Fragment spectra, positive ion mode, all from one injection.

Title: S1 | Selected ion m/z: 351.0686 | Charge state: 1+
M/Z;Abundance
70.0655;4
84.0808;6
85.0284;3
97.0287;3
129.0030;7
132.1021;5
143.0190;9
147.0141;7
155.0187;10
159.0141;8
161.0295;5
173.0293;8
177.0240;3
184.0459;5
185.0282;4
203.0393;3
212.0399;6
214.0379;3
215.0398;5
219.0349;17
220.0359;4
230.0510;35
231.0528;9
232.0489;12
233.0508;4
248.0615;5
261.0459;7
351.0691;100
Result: By mass alone: 132.1021 C6H14NO2+, 97.0287 C5H5O2+, 85.0284 C4H5O2+, 84.0808 C5H10N+, 70.0655 C4H8N+. Formula: undetermined. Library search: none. Observed at 17 s.

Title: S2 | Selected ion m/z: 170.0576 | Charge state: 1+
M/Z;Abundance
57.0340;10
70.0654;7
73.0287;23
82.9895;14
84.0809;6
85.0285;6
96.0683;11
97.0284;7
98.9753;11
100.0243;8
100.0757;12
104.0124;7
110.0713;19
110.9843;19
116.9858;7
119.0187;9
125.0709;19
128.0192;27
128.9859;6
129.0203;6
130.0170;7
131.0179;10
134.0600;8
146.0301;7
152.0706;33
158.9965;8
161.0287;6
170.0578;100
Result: Neutral losses: C3H9N to 110.9843. By mass alone: 85.0285 C4H5O2+, 73.0287 C3H5O2+, 70.0654 C4H8N+, 57.0340 C3H5O+. Formula: undetermined. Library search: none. Observed at 17 s.

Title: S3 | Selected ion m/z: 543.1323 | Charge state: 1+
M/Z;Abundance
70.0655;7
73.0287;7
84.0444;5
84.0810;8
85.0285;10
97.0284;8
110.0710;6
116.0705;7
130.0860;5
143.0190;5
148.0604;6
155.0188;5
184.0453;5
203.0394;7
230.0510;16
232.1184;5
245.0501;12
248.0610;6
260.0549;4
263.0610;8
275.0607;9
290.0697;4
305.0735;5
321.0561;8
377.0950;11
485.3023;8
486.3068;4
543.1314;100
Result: By mass alone: 116.0705 C5H10NO2+, 110.0710 C5H8N3+, 85.0285 C4H5O2+, 84.0810 C5H10N+, 84.0444 C4H6NO+, 73.0287 C3H5O2+, 70.0655 C4H8N+. Ranked ion formulas (unconfirmed): C17H28N4O14P+ (score 0.14, explains 95%). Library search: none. Observed at 18 s.

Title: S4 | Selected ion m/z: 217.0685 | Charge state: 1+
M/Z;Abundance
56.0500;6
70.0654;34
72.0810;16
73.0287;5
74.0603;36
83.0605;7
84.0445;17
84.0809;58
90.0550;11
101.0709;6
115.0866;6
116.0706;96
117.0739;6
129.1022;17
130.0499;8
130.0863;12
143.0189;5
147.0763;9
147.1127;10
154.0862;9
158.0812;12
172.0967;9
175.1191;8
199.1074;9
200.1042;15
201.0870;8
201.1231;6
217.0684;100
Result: By mass alone: 147.0763 C5H11N2O3+, 101.0709 C4H9N2O+, 84.0445 C4H6NO+, 83.0605 C4H7N2+, 74.0603 C3H8NO+, 73.0287 C3H5O2+, 70.0654 C4H8N+, 56.0500 C3H6N+. Formula: undetermined. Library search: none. Observed at 18 s.

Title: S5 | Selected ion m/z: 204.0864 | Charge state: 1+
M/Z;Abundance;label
60.0448;44;C2H6NO+
70.0654;20;C4H8N+
72.0810;49;C4H10N+
84.0445;36;C4H6NO+
84.0809;23;C5H10N+
85.0285;10;C4H5O2+
87.0441;8;C4H7O2+
96.0443;14;C5H6NO+
97.0284;10;C5H5O2+
98.0600;17;C5H8NO+
100.0756;9;C5H10NO+
102.0549;8;C4H8NO2+
116.0706;53;C5H10NO2+
118.0861;13;C5H12NO2+
126.0549;58;C6H8NO2+
129.1021;8;
130.0498;14;C5H8NO3+
132.0655;13;C5H10NO3+
138.0549;100;C7H8NO2+
139.0584;9;
144.0654;45;C6H10NO3+
146.0447;9;C5H8NO4+
158.0812;11;C7H12NO3+
159.1126;9;
168.0655;14;C8H10NO3+
170.0446;9;C7H8NO4+
186.0755;14;C8H12NO4+
204.0868;11;C8H14NO5+ (precursor)
Result: Likely N-acetylglucosamine, CC(=O)NC1C(O)OC(CO)C(O)C1O or a close isomer (C8H15NO6, [M+H-H2O]+). Class: Organooxygen compounds. Observed at 20 s.
Candidates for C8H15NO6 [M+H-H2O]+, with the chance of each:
  N-acetylglucosamine, CC(=O)NC1C(O)OC(CO)C(O)C1O 0.43
  N-Acetyl-D-Mannosamine, CC(=O)NC(C=O)C(O)C(O)C(O)CO 0.05
  CC(=O)NC1C(O)C(O)OC(CO)C1O 0.04
  none of these 0.48

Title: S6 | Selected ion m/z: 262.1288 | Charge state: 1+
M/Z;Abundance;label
70.0291;12;C3H4NO+
70.0655;24;C4H8N+
72.0811;51;C4H10N+
74.0603;15;C3H8NO+
84.0445;28;C4H6NO+
84.0809;100;C5H10N+
85.0285;24;C4H5O2+
85.0842;25;
86.0965;34;C5H12N+
88.0394;15;C3H6NO2+
97.0285;16;C5H5O2+
102.0550;18;C4H8NO2+
110.0713;14;
114.0914;27;C6H12NO+
116.0706;14;C5H10NO2+
118.0862;17;C5H12NO2+
121.9661;40;
129.1022;42;
130.0500;31;C5H8NO3+
130.0863;36;C6H12NO2+
132.0655;16;C5H10NO3+
147.1127;15;
148.0605;16;C5H10NO4+
150.0913;13;C9H12NO+
209.1284;44;
216.1230;34;C10H18NO4+
244.1166;31;C11H18NO5+
262.1272;49;C11H20NO6+ (precursor)
Result: Ion formula probably C11H20NO6+. Observed at 21 s.

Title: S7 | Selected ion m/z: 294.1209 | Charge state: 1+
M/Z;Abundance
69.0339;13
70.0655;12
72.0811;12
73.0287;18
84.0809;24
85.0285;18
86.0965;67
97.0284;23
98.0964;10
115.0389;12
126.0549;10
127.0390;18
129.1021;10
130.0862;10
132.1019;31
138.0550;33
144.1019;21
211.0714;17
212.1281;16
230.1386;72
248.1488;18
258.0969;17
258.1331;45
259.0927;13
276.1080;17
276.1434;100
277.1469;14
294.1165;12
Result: By mass alone: 115.0389 C5H7O3+, 98.0964 C6H12N+, 86.0965 C5H12N+, 85.0285 C4H5O2+, 84.0809 C5H10N+, 73.0287 C3H5O2+, 72.0811 C4H10N+, 70.0655 C4H8N+, 69.0339 C4H5O+. Formula: undetermined. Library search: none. Observed at 22 s.

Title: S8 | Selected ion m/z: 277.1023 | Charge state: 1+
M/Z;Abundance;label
60.0449;18;C2H6NO+
70.0654;34;C4H8N+
72.0811;63;C4H10N+
74.0603;20;C3H8NO+
84.0445;63;C4H6NO+
84.0809;89;C5H10N+
86.0965;48;C5H12N+
88.0394;19;C3H6NO2+
102.0550;34;C4H8NO2+
116.0705;20;C5H10NO2+
126.0549;20;C6H8NO2+
128.1070;46;C7H14NO+
129.1022;48;C6H13N2O+
130.0499;48;C5H8NO3+
130.0863;26;C6H12NO2+
138.0550;39;C7H8NO2+
144.0657;18;C6H10NO3+
147.0764;23;C5H11N2O3+
148.0604;38;C5H10NO4+
150.0914;21;C9H12NO+
159.1128;17;C7H15N2O2+
173.1285;21;
223.1443;100;
224.1474;16;
230.1385;27;
258.1346;17;
259.0297;45;
260.1115;28;
Result: Ion formula probably C10H17N2O7+. Observed at 22 s.

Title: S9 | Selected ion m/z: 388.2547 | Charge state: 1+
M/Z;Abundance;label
70.0654;50;C4H8N+
72.0811;14;C4H10N+
84.0445;18;C4H6NO+
84.0809;87;C5H10N+
86.0602;18;C4H8NO+
86.0965;46;C5H12N+
102.0550;10;C4H8NO2+
116.0706;22;C5H10NO2+
129.0658;15;C5H9N2O2+
129.1022;100;C6H13N2O+
130.0498;10;C5H8NO3+
130.0863;36;C6H12NO2+
136.0618;68;C5H6N5+
147.0764;9;C5H11N2O3+
147.1128;32;C6H15N2O2+
160.1332;11;C8H18NO2+
173.0921;10;C7H13N2O3+
175.1191;18;C6H15N4O2+
196.1444;27;C10H18N3O+
197.1285;18;C10H17N2O2+
203.1024;9;C8H15N2O4+
215.1393;10;C10H19N2O3+
224.1395;10;C11H18N3O2+
229.1545;19;C11H21N2O3+
252.1094;11;
370.2441;15;C17H32N5O4+
371.2285;28;C17H31N4O5+
388.2596;15;C17H34N5O5+ (precursor)
Result: C17H34N5O5+; most likely C17H33N5O5 as [M+H]+. No structure assigned. Observed at 22 s.
Candidates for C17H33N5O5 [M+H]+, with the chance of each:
  glutaminylleucyllysine, CC(C)CC(NC(=O)C(N)CCC(N)=O)C(=O)NC(CCCCN)C(=O)O 0.07
  glutaminylisoleucyllysine, CCC(C)C(NC(=O)C(N)CCC(N)=O)C(=O)NC(CCCCN)C(=O)O 0.05
  none of these 0.88

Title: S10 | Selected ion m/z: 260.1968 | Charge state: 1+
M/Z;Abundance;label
84.0445;4;C4H6NO+
84.0809;100;C5H10N+
85.0841;5;
86.0965;54;C5H12N+
101.1073;5;C5H13N2+
129.1021;22;C6H13N2O+
130.0498;15;C5H8NO3+
130.0862;7;C6H12NO2+
147.0764;24;C5H11N2O3+
147.1127;13;C6H15N2O2+
148.0604;5;
213.1232;4;
243.1700;9;C12H23N2O3+
260.1962;19;C12H26N3O3+ (precursor)
Result: Likely H-Lys-Leu-OH, CC(C)CC(NC(=O)C(N)CCCCN)C(=O)O or a close isomer (C12H25N3O3, [M+H]+). Observed at 22 s.
Candidates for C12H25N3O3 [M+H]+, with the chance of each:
  Lysyl-Isoleucine, CCC(C)C(NC(=O)C(N)CCCCN)C(=O)O 0.09
  isoleucyl-lysine, CCC(C)C(N)C(=O)NC(CCCCN)C(=O)O 0.05
  H-Lys-Leu-OH, CC(C)CC(NC(=O)C(N)CCCCN)C(=O)O 0.05
  6-amino-2-(2-aminohexanoylamino)hexanoic acid, CCCCC(N)C(=O)NC(CCCCN)C(=O)O 0.03
  none of these 0.78

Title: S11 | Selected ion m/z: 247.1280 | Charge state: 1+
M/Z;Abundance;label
72.0810;38;C4H10N+
83.0605;8;C4H7N2+
84.0445;14;C4H6NO+
86.0965;100;C5H12N+
87.0997;6;
118.0862;13;C5H12NO2+
129.1021;6;C6H13N2O+
133.0607;4;C4H9N2O3+
148.0603;8;C5H10NO4+
183.1128;25;C9H15N2O2+
228.1345;18;
229.1181;13;C10H17N2O4+
247.1284;5;C10H19N2O5+ (precursor)
Result: C10H19N2O5+; most likely C10H18N2O5 as [M+H]+. No structure assigned. Class: Carboxylic acids and derivatives. Observed at 23 s.
Candidates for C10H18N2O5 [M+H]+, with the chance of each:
  Ile-Asp, CCC(C)C(N)C(=O)NC(CC(=O)O)C(=O)O 0.13
  Leu-Asp, CC(C)CC(N)C(=O)NC(CC(=O)O)C(=O)O 0.11
  Asp-Ile, CCC(C)C(NC(=O)C(N)CC(=O)O)C(=O)O 0.07
  none of these 0.69

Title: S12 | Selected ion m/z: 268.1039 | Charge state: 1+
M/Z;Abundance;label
110.0713;25;C5H8N3+
136.0617;100;C5H6N5+
137.0458;13;C5H5N4O+
137.0659;5;
152.0567;12;C5H6N5O+
197.0555;5;C8H9N2O4+
268.1037;7;C10H14N5O4+ (precursor)
Result: Tentatively Adenosine, Nc1ncnc2c1ncn2C1OC(CO)C(O)C1O (C10H13N5O4, [M+H]+). Class: Purine nucleosides. Observed at 23 s.
Candidates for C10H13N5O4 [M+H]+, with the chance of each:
  Adenosine, Nc1ncnc2c1ncn2C1OC(CO)C(O)C1O 0.70
  none of these 0.30

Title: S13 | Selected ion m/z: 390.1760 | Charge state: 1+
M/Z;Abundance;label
70.0654;9;C4H8N+
72.0811;21;C4H10N+
74.0603;6;C3H8NO+
84.0445;5;C4H6NO+
84.0809;15;C5H10N+
86.0965;20;C5H12N+
110.0714;5;C5H8N3+
116.0707;10;C5H10NO2+
121.0648;9;C8H9O+
129.1022;13;C6H13N2O+
130.0499;7;C5H8NO3+
132.1019;5;C6H14NO2+
137.0458;100;C5H5N4O+
138.0498;5;
138.0915;4;C8H12NO+
147.0764;8;C5H11N2O3+
149.0234;12;C8H5O3+
156.0770;5;C6H10N3O2+
173.0922;4;C7H13N2O3+
187.1076;4;C8H15N2O3+
Result: Ion formula probably C18H24N5O5+. Another ion of the same compound would help confirm this. Observed at 26 s.

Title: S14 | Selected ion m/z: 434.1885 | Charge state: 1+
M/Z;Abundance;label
70.0655;10;C4H8N+
72.0811;29;C4H10N+
84.0809;5;C5H10N+
86.0965;9;C5H12N+
112.0393;5;C5H6NO2+
112.1121;5;C7H14N+
127.0866;15;C6H11N2O+
129.1022;3;C6H13N2O+
129.1385;3;C7H17N2+
137.0458;4;
151.0866;4;C8H11N2O+
159.0588;4;C6H11N2OS+
169.0972;40;C8H13N2O2+
170.1011;3;
183.1128;5;C9H15N2O2+
201.0692;25;
235.0569;4;
240.1706;5;C12H22N3O2+
252.0836;3;
257.1966;5;C12H25N4O2+
272.1425;4;C12H22N3O2S+
306.1297;5;C12H24N3O2S2+
323.1567;12;C12H27N4O2S2+
374.1678;4;C15H28N5O2S2+
392.1790;5;C15H30N5O3S2+
416.1786;7;C17H30N5O3S2+
417.1657;3;
434.1892;100;C17H32N5O4S2+ (precursor)
Result: C17H32N5O4S2+; most likely C17H31N5O4S2 as [M+H]+. No structure assigned. Class: Carboxylic acids and derivatives. Observed at 26 s.

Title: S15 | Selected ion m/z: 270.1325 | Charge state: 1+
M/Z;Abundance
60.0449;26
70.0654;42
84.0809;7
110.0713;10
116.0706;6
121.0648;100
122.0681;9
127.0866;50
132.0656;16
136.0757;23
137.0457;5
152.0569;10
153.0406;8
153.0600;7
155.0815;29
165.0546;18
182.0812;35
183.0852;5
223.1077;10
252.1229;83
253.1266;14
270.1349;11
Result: Neutral losses: H2O to 252.1229. By mass alone: 132.0656 C5H10NO3+, 116.0706 C5H10NO2+, 84.0809 C5H10N+, 70.0654 C4H8N+, 60.0449 C2H6NO+. Formula: undetermined. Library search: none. Observed at 27 s.

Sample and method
Sample origin: Mus musculus
Instrument: Q Exactive
Preparation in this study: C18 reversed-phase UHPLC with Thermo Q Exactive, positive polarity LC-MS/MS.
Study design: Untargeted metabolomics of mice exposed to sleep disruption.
Treatment: sleep disruption (group not specified)
Strain: C57BL/6N
Method: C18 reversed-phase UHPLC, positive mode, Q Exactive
Study: ONR MouseStudy
